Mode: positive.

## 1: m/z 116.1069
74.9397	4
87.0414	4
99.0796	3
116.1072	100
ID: Composition C6H14NO+; not identified further. Retention time: 2.2 min.

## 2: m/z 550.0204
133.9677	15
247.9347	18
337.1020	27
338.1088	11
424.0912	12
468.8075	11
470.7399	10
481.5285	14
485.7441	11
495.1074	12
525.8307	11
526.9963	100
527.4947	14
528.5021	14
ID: No confident formula. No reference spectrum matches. Retention time: 11.2 min.

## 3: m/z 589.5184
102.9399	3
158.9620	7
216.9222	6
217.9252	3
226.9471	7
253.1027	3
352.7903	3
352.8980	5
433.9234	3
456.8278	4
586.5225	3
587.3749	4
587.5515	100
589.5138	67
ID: Likely inorganic or metal-containing ion. Estimated probability 0.65. Retention time: 9.4 min.

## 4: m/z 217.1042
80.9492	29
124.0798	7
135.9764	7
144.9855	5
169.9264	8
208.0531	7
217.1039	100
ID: Likely inorganic or metal-containing ion. This scan alone may not settle the call. Estimated probability 0.78. Retention time: 8.2 min.

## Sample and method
Sample origin: Homo sapiens
Mass spectrometer: maXis
Study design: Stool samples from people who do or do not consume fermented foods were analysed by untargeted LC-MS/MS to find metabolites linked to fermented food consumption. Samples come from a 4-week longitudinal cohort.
Material: feces
Project: Danone fermentation study
Tags: fecal, fermentation, fermented foods
